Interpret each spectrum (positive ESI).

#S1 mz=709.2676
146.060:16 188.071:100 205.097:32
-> Tentative formulas, best first: C29H45N2O18+ (score 0.18, explains 84%). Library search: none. Observed at 0.7 min.

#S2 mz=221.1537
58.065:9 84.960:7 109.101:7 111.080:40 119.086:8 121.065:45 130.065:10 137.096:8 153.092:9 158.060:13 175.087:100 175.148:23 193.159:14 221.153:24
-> Tentative composition C14H21O2+. Observed at 0.8 min.

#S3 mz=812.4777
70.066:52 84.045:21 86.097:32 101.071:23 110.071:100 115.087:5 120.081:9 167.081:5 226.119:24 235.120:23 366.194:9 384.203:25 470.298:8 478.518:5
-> Low-mass fragments fit 120.081 C8H10N+, 115.087 C5H11N2O+, 110.071 C5H8N3+, 101.071 C4H9N2O+, 86.097 C5H12N+, 84.045 C4H6NO+, 70.066 C4H8N+. Often a marker: 110.071 (histidine immonium), 86.097 (leucine or isoleucine immonium), 84.045 (glutamate or glutamine fragment); isomers are possible. Formula: undetermined. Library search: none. Observed at 3.1 min.

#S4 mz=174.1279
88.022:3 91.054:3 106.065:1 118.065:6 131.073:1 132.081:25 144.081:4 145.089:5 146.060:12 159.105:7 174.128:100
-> [M+H]+ of C12H15N; probably 2,2,4-Trimethyl-1,2-dihydroquinoline, CC1=CC(C)(C)Nc2ccccc21 or a near isomer. Observed at 4.3 min.
Peak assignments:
  91.054 C7H7+ (loss of C5H9N)
  106.065 C7H8N+ (loss of C5H8)
  118.065 C8H8N+ (loss of C4H8)
  132.081 C9H10N+ (loss of C3H6)
  144.081 C10H10N+ (loss of C2H6)
  145.089 C10H11N+•
  159.105 C11H13N+•
  174.128 C12H16N+ precursor
Ranked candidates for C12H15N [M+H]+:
  2,2,4-Trimethyl-1,2-dihydroquinoline, CC1=CC(C)(C)Nc2ccccc21, p=0.44
  none of these, p=0.56

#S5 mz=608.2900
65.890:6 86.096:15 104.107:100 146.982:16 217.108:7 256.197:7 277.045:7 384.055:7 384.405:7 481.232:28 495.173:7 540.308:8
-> Low-mass fragments fit 104.107 C5H14NO+, 86.096 C5H12N+. Often a marker: 104.107 (choline), 86.096 (leucine or isoleucine immonium); isomers are possible. Formula: undetermined. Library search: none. Observed at 5.7 min.

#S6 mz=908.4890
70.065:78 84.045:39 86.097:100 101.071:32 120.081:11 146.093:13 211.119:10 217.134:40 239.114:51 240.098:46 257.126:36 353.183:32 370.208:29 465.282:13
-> Low-mass fragments fit 146.093 C5H12N3O2+, 120.081 C8H10N+, 101.071 C4H9N2O+, 86.097 C5H12N+, 84.045 C4H6NO+, 70.065 C4H8N+. Often a marker: 86.097 (leucine or isoleucine immonium), 84.045 (glutamate or glutamine fragment), 70.065 (proline immonium); isomers are possible. Formula: undetermined. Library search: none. Observed at 3.7 min.

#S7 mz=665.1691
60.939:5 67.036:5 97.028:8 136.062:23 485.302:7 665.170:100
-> The ion is C25H38KO18+. Another ion of the same compound would help confirm this. Observed at 0.3 min.

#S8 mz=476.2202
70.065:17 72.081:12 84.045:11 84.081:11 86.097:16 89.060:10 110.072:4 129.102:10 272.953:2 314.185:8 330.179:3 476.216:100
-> Low-mass fragments fit 89.060 C4H9O2+, 86.097 C5H12N+, 84.081 C5H10N+, 84.045 C4H6NO+, 72.081 C4H10N+, 70.065 C4H8N+. Often a marker: 89.060 (polyethylene glycol unit), 86.097 (leucine or isoleucine immonium), 84.081 (lysine or pipecolate immonium); isomers are possible. Formula: undetermined. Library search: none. Observed at 2.7 min.

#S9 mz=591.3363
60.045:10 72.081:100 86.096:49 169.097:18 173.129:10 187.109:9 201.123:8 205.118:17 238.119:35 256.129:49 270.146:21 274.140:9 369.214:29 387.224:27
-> Low-mass fragments fit 173.129 C8H17N2O2+, 86.096 C5H12N+, 72.081 C4H10N+, 60.045 C2H6NO+. Often a marker: 86.096 (leucine or isoleucine immonium); isomers are possible. Formula: undetermined. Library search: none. Observed at 2.2 min.

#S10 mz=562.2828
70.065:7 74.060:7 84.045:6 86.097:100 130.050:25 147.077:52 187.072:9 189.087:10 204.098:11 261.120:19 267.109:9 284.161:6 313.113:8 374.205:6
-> Tentative composition C25H41N5NaO8+. Another ion of the same compound would help confirm this. Observed at 0.5 min.
Peak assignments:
  70.065 C4H8N+
  74.060 C3H8NO+
  84.045 C4H6NO+
  86.097 C5H12N+
  130.050 C5H8NO3+
  147.077 C5H11N2O3+
  187.072 C7H11N2O4+
  189.087 C7H13N2O4+
  204.098 C7H14N3O4+
  261.120 C9H17N4O5+
  313.113 C10H18N4NaO6+

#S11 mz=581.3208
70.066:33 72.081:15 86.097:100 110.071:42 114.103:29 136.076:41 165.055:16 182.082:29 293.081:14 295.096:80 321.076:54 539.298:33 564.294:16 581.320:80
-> Mass differences fit NH3 to 564.294. Low-mass fragments fit 136.076 C8H10NO+, 114.103 C5H12N3+, 110.071 C5H8N3+, 86.097 C5H12N+, 72.081 C4H10N+, 70.066 C4H8N+. Often a marker: 136.076 (tyrosine immonium), 110.071 (histidine immonium), 86.097 (leucine or isoleucine immonium); isomers are possible. Tentative formulas, best first: C25H49N4O9S+ (score 0.15, explains 97%). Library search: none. Observed at 2.7 min.

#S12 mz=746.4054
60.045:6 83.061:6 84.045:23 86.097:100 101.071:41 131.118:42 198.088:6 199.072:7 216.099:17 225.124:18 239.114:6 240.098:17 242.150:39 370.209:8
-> Low-mass fragments fit 131.118 C6H15N2O+, 101.071 C4H9N2O+, 86.097 C5H12N+, 84.045 C4H6NO+, 83.061 C4H7N2+, 60.045 C2H6NO+. Often a marker: 86.097 (leucine or isoleucine immonium), 84.045 (glutamate or glutamine fragment); isomers are possible. Formula: undetermined. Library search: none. Observed at 2.2 min.

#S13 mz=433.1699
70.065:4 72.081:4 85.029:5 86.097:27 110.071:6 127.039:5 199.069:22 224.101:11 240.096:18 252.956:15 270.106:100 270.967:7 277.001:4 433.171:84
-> Ion C18H26N4NaO7+, likely [M+Na]+ of C18H26N4O7; structure open. Another ion of the same compound would help confirm this. Observed at 0.5 min.
Peak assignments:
  70.065 C4H8N+
  72.081 C4H10N+
  85.029 C4H5O2+
  86.097 C5H12N+
  110.071 C5H8N3+
  127.039 C6H7O3+
  199.069 C6H12N2NaO4+
  224.101 C8H15N3NaO3+
  240.096 C8H15N3NaO4+
  270.106 C9H17N3NaO5+
  433.171 C18H26N4NaO7+ precursor

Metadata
Sample origin: Mus musculus
Instrument: Q Exactive
Study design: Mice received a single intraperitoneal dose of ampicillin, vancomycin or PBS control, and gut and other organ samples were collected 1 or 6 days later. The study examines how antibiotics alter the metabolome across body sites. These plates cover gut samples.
Material: stomach
Method: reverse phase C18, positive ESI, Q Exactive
Extract: methanol-water (1:1)
Project: ABX 3D Mouse Plates 1-16
MassIVE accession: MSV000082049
